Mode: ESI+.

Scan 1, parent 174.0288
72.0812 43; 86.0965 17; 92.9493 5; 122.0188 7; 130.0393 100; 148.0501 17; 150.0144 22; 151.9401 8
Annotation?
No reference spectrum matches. No formula scored well. Mass differences fit CO2 to 130.0393. RT 7.3 min.

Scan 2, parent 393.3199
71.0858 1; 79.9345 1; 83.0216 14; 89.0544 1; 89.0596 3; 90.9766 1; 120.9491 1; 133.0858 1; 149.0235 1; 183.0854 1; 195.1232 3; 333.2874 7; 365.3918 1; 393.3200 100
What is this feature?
Best ion formula, uncertain: C20H42N4NaO2+. This ion alone may not settle the call. RT 7.4 min.
Annotated peaks: 71.0858 C5H11+; 183.0854 C5H12N4NaO2+; 333.2874 C19H38N2NaO+ loss of CH4N2O; 393.3200 C20H42N4NaO2+ precursor

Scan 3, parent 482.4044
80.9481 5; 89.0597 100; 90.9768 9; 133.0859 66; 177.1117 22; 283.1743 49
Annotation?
Ion C25H56NO7+, likely [M+NH4]+ of C25H52O7; structure open. RT 7.4 min.
Chance of each structure for C25H52O7 [M+NH4]+: CCCCCCCCCCCCCOCCOCCOCCOCCOCCOCCO 0.27; CCCCCCCCCCCC(C)OCCOCCOCCOCCOCCOCCO (in silico) 0.08; something else 0.65
Annotated peaks: 283.1743 C12H27O7+ loss of C13H29N

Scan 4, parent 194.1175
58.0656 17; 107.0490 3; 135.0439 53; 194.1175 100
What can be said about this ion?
Tentatively (4-carboxyphenyl)methyl-trimethylazanium, C[N+](C)(C)Cc1ccc(C(=O)O)cc1 (C11H16NO2, [M]+). RT 7.4 min.
Chance of each structure for C11H16NO2 [M]+: (4-carboxyphenyl)methyl-trimethylazanium, C[N+](C)(C)Cc1ccc(C(=O)O)cc1 0.58; (3-carboxyphenyl)methyl-trimethylazanium, C[N+](C)(C)Cc1cccc(C(=O)O)c1 0.06; something else 0.36
Annotated peaks: 58.0656 C3H8N+ loss of C8H8O2; 107.0490 C7H7O+ loss of C4H9NO; 135.0439 C8H7O2+ loss of C3H9N; 194.1175 C11H16NO2+ precursor

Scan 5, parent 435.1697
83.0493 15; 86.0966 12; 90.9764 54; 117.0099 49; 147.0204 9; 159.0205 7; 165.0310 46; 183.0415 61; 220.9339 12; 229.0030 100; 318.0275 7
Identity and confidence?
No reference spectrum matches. No formula scored well. Fragments with one fitting formula: 86.0966 C5H12N+, 83.0493 C5H7O+. RT 7.3 min.

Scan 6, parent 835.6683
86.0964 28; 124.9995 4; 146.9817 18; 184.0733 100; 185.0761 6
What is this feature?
Best ion formula, uncertain: C47H93N2NaO6P+. RT 7.4 min.
Annotated peaks: 86.0964 C5H12N+; 146.9817 C2H5NaO4P+

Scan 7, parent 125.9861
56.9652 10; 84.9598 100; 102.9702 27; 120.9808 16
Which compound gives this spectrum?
Reads as calcium adduct ion (CaC3H4NO2+). RT 7.3 min.

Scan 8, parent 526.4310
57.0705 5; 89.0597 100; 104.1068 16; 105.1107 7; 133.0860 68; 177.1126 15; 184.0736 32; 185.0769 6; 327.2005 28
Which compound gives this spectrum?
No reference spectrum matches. No formula scored well. Fragments with one fitting formula: 133.0860 C6H13O3+, 104.1068 C5H14NO+, 89.0597 C4H9O2+. Commonly read as 133.0860 (polyethylene glycol unit), 104.1068 (choline), 89.0597 (polyethylene glycol unit), though other structures fit. RT 7.4 min.

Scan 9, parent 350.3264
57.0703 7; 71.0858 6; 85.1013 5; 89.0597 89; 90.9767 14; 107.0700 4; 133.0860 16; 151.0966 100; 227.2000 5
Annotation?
[M+NH4]+ of C19H40O4; a weak lead is 2-[2-(2-tridecoxyethoxy)ethoxy]ethanol, CCCCCCCCCCCCCOCCOCCOCCO or something close to it. RT 7.5 min.
Chance of each structure for C19H40O4 [M+NH4]+: 2-[2-(2-tridecoxyethoxy)ethoxy]ethanol, CCCCCCCCCCCCCOCCOCCOCCO 0.50; 2-[2-(2-tridecan-2-yloxyethoxy)ethoxy]ethanol, CCCCCCCCCCCC(C)OCCOCCOCCO 0.09; something else 0.41
Annotated peaks: 57.0703 C4H9+; 71.0858 C5H11+; 85.1013 C6H13+; 107.0700 C4H11O3+; 151.0966 C6H15O4+ loss of C13H29N

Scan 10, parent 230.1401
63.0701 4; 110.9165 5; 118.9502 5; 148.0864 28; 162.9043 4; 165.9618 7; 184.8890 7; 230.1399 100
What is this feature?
Best ion formula, uncertain: C12H16N5+. A better scan would help confirm this. RT 7.3 min.

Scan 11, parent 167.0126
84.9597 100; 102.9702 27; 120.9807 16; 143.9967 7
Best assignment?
Reads as inorganic or metal-containing ion. RT 7.5 min.

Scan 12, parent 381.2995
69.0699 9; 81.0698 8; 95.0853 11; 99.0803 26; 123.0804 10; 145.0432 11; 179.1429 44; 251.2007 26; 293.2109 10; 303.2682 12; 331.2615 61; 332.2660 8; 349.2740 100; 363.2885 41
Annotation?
Ion C23H41O4+, likely [M+H]+ of C23H40O4; structure open. RT 7.4 min.
Annotated peaks: 69.0699 C5H9+; 81.0698 C6H9+; 95.0853 C7H11+; 99.0803 C6H11O+; 123.0804 C8H11O+; 179.1429 C12H19O+; 251.2007 C16H27O2+ loss of C7H14O2; 293.2109 C18H29O3+ loss of C5H12O; 303.2682 C21H35O+ loss of C2H6O3; 349.2740 C22H37O3+ loss of CH4O; 363.2885 C23H39O3+ loss of H2O

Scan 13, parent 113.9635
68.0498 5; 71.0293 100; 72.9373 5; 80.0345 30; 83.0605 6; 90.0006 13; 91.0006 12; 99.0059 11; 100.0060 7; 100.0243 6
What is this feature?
Reads as iron adduct ion (FeC2H4NO+). A better scan would help confirm this. RT 7.5 min.

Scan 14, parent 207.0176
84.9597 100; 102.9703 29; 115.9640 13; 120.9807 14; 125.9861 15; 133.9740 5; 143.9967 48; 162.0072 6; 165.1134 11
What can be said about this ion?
Reads as inorganic or metal-containing ion. RT 7.4 min.

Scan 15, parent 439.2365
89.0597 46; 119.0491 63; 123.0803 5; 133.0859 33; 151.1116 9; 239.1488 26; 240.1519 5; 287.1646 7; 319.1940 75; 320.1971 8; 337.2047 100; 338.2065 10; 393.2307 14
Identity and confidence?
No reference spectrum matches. No formula scored well. Mass differences fit CH2O2 to 393.2307. Fragments with one fitting formula: 151.1116 C10H15O+, 133.0859 C6H13O3+, 123.0803 C8H11O+, 89.0597 C4H9O2+. Commonly read as 133.0859 (polyethylene glycol unit), 89.0597 (polyethylene glycol unit), though other structures fit. RT 7.4 min.
